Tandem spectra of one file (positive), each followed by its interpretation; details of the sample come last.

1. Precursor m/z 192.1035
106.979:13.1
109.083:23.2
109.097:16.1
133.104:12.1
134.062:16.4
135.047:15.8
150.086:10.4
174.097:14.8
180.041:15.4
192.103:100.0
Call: Tentative composition C11H14NO2+. Some main peaks are unassigned, so the spectrum may be mixed. RT 150 s.

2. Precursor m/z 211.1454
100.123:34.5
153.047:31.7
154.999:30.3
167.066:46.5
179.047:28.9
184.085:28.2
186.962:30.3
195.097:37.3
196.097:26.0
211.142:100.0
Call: Tentative composition C11H19N2O2+. Some main peaks are unassigned, so the spectrum may be mixed. RT 159 s.

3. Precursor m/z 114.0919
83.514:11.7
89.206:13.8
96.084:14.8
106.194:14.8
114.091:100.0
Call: Tentative composition C6H12NO+. This scan alone may not settle the call. RT 151 s.

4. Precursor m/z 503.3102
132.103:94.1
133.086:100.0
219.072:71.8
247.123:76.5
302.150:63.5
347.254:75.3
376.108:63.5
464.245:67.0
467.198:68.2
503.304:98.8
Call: Tentative composition C22H47O12+. This scan alone may not settle the call. Some main peaks are unassigned, so the spectrum may be mixed. RT 172 s.

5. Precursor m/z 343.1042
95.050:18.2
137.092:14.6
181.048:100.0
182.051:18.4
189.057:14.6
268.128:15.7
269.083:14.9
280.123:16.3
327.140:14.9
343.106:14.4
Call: Mass differences fit C6H10O5 to 181.048. Tentative composition C15H19O9+. This scan alone may not settle the call. Some main peaks are unassigned, so the spectrum may be mixed. RT 176 s.

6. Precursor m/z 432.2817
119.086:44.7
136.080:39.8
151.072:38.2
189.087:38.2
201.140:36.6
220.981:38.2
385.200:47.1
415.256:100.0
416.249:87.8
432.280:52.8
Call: Tentative composition C18H42NO10+. This spectrum alone may not be enough to confirm it. Some main peaks are unassigned, so the spectrum may be mixed. RT 163 s.

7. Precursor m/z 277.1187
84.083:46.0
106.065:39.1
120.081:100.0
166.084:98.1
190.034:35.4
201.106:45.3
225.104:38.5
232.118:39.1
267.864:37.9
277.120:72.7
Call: Small ions: 120.081 C8H10N+, 106.065 C7H8N+. Possible markers: 120.081 (phenylalanine immonium). RT 161 s.

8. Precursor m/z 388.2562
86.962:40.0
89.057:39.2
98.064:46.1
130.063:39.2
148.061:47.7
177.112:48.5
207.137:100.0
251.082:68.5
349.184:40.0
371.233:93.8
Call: Tentative composition C16H38NO9+. This spectrum alone may not be enough to confirm it. Some main peaks are unassigned, so the spectrum may be mixed. RT 155 s.

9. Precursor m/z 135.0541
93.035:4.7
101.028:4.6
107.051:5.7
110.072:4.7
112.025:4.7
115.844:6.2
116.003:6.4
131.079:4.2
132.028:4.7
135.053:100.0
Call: Tentative composition C5H8N2NaO+. This ion alone may not settle the call. RT 51 s.

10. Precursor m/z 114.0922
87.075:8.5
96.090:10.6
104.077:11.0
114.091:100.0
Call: Ion formula C6H12NO+; adduct and structure open. RT 114 s.

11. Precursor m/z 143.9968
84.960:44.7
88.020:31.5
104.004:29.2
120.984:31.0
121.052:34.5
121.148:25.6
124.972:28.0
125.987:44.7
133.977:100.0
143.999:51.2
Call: Likely inorganic or metal-containing ion. This scan alone may not settle the call. (p = 0.64). RT 99 s.

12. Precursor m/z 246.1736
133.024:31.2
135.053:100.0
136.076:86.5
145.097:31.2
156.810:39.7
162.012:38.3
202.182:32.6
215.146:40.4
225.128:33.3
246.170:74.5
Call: Mass differences fit CO2 to 202.182. RT 60 s.

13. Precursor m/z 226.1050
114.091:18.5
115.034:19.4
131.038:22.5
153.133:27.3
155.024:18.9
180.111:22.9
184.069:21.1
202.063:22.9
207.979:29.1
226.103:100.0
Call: Tentative composition C9H17NNaO4+. This ion alone may not settle the call. RT 163 s.

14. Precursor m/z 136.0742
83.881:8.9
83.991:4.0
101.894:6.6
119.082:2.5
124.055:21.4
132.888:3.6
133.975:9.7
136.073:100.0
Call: Tentative composition C6H11NNaO+. This ion alone may not settle the call. RT 82 s.

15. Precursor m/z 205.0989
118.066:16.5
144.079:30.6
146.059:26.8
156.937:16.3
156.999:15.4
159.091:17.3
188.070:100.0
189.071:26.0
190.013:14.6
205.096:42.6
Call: Mass differences fit NH3 to 188.070, CH2O2 to 159.091. Ion formula C11H13N2O2+; adduct and structure open. This scan alone may not settle the call. RT 86 s.

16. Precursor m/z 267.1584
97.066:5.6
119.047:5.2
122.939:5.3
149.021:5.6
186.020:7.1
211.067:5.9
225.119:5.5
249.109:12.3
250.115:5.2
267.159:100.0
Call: Tentative composition C13H24NaO4+. This scan alone may not settle the call. RT 183 s.

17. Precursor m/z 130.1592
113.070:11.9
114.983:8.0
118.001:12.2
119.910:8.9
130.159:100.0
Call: Tentative composition C8H20N+. This scan alone may not settle the call. RT 129 s.

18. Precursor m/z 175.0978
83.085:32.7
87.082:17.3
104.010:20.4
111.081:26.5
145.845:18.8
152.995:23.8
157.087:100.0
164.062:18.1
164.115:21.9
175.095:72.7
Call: Mass differences fit CH2O2 + H2O to 111.081. Likely formula C8H14O4 ([M+H]+, ion C8H15O4+). RT 168 s.

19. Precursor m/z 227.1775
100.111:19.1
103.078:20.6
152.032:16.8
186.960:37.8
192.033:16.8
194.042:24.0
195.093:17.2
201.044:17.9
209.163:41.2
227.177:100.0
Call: Tentative composition C12H23N2O2+. This spectrum alone may not be enough to confirm it. Some main peaks are unassigned, so the spectrum may be mixed. RT 127 s.

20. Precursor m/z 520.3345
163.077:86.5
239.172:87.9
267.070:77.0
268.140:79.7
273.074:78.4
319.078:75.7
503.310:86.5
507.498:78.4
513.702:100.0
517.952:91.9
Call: Tentative composition C22H50NO12+. This scan alone may not settle the call. Some main peaks are unassigned, so the spectrum may be mixed. RT 174 s.

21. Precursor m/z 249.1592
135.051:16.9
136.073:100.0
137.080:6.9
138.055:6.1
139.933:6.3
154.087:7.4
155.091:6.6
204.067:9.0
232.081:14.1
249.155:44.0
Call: Tentative composition C12H22N2NaO2+. This ion alone may not settle the call. (p = 0.75). RT 89 s.

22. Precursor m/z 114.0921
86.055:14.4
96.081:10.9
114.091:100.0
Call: Mass differences fit H2O to 96.081. Tentative composition C6H12NO+. This scan alone may not settle the call. RT 171 s.

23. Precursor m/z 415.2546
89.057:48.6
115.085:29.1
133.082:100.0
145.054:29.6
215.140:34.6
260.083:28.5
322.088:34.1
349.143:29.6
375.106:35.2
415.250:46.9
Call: Tentative composition C18H39O10+. This scan alone may not settle the call. Some main peaks are unassigned, so the spectrum may be mixed. RT 162 s.

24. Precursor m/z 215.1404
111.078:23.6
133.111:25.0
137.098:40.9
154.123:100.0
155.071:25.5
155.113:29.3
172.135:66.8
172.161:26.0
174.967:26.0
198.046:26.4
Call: Tentative composition C10H19N2O3+. RT 162 s.

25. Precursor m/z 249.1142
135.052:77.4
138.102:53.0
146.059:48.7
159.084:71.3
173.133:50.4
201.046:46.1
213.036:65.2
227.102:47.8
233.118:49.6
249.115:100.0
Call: Small ions: 173.133 C13H17+. RT 169 s.

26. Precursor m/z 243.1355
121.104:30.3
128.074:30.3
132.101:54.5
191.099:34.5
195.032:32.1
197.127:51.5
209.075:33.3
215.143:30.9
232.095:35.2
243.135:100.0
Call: Likely formula C11H18N2O4 ([M+H]+, ion C11H19N2O4+). Some main peaks are unassigned, so the spectrum may be mixed. RT 149 s.

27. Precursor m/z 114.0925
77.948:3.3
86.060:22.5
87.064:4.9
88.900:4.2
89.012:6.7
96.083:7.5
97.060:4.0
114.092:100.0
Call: Mass differences fit C2H4 to 86.060. Likely formula C6H11NO ([M+H]+, ion C6H12NO+). RT 50 s.

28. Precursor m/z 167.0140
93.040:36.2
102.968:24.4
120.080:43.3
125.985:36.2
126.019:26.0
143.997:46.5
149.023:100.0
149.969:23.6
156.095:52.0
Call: Probably not a sample metabolite as such: calcium adduct ion, CaC5H7N2O2+. This scan alone may not settle the call. (p = 0.80). RT 122 s.

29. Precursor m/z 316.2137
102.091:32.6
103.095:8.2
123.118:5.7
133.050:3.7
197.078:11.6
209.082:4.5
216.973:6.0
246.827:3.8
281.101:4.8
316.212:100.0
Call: Small ions: 123.118 C9H15+. RT 144 s.

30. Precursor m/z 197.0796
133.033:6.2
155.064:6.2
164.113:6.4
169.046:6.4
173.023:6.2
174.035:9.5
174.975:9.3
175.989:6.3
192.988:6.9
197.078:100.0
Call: Mass differences fit C2H4 to 169.046. Ion formula C8H14NaO4+; adduct and structure open. This ion alone may not settle the call. RT 165 s.

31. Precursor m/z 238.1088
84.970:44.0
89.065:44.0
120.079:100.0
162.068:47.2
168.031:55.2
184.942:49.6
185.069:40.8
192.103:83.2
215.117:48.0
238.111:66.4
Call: Not annotated. RT 177 s.

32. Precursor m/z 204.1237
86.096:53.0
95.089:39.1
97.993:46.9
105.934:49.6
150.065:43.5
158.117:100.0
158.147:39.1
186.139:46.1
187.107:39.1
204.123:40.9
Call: Mass differences fit CH2O2 to 158.117. Tentative composition C9H18NO4+. Some main peaks are unassigned, so the spectrum may be mixed. RT 167 s.

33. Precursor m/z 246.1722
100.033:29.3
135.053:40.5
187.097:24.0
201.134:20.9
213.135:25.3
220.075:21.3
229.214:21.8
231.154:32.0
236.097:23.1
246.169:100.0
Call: Mass differences fit C3H9N to 187.097. Tentative composition C12H24NO4+. Some main peaks are unassigned, so the spectrum may be mixed. RT 123 s.

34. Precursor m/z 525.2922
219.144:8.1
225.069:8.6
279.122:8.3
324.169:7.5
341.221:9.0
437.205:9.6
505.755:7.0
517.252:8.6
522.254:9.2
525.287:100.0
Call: Tentative composition C22H46NaO12+. This ion alone may not settle the call. RT 167 s.

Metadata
Sample origin: Homo sapiens
Instrument: maXis
Clinical group: healthy
Extract: ethanol-water (1:1)
Material: hand skin swab
Method: C18 reverse phase, ESI positive, maXis
Data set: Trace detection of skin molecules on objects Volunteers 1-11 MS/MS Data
